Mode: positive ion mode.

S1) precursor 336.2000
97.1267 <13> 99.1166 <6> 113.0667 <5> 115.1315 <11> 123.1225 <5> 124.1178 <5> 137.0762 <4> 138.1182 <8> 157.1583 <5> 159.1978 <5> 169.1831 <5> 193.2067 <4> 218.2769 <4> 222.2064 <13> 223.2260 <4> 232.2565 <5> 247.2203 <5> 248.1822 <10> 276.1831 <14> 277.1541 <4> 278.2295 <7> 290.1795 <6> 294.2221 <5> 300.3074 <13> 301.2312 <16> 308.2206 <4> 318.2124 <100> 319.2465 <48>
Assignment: Low-mass fragments fit 157.1583 C10H21O+, 99.1166 C7H15+. Formula: undetermined. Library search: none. It comes off at 10.3 min.

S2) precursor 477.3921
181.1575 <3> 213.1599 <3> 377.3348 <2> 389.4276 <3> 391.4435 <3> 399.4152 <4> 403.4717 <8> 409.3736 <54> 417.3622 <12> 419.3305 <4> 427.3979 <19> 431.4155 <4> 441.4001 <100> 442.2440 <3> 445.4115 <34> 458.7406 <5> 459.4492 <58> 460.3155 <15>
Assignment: Composition C30H53O4+; not identified further. A better scan would help confirm this. Much of the strong signal is not assigned to this ion. It comes off at 12.0 min.

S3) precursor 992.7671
311.2674 <2> 337.3093 <3> 645.5975 <3> 647.6002 <100> [C45H77NO+•] 649.6039 <4> 671.6151 <14> [C41H83O6+] 695.6027 <5> 809.9099 <2> 933.9607 <3> 975.0321 <2> 975.9105 <25>
Assignment: Ion formula probably C65H102NO6+. It comes off at 26.2 min.

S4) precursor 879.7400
575.5714 <6> [C37H76NaO2+] 577.5881 <10> 578.5662 <6> 579.5898 <6> 580.5994 <4> 581.6607 <3> 597.5784 <80> [C38H77O4+] 598.7245 <4> 599.5859 <71> 601.6227 <7> [C40H82NaO+] 603.6011 <5> 604.5737 <7> 605.6227 <6> [C41H81O2+] 623.5735 <100> 624.5640 <4> 625.5764 <5> 861.8254 <9>
Assignment: Likely formula C55H100O6 ([M+Na]+, ion C55H100NaO6+). Class: Glycerolipids. A better scan would help confirm this. It comes off at 27.8 min.

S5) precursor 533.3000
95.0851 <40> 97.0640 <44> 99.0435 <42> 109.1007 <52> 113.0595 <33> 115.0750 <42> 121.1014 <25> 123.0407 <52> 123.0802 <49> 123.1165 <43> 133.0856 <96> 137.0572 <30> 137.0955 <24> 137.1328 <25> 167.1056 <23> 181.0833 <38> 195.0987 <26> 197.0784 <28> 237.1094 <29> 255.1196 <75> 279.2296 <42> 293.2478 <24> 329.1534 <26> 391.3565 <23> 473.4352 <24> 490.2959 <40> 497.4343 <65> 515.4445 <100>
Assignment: Losses from the precursor: HNCO to 490.2959. Low-mass fragments fit 137.0955 C9H13O+, 133.0856 C6H13O3+, 123.1165 C9H15+, 123.0802 C8H11O+, 121.1014 C9H13+, 115.0750 C6H11O2+, 113.0595 C6H9O2+, 109.1007 C8H13+, 99.0435 C5H7O2+, 95.0851 C7H11+. Possible markers: 133.0856 (polyethylene glycol unit). Formula: undetermined. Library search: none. It comes off at 11.6 min.

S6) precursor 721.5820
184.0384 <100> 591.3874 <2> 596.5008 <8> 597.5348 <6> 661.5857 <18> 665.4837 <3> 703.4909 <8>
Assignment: Formula candidates: C39H82N2O7P+ (score 0.68, explains 68%). The first would be C39H81N2O7P as [M+H]+. Under C39H82N2O7P+: main product ions: 597.5348 C37H74O3P+, 596.5008 C32H71NO6P+. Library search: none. It comes off at 17.3 min.

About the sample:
Species: Homo sapiens
Instrument: LTQ Velos ETD
Preparation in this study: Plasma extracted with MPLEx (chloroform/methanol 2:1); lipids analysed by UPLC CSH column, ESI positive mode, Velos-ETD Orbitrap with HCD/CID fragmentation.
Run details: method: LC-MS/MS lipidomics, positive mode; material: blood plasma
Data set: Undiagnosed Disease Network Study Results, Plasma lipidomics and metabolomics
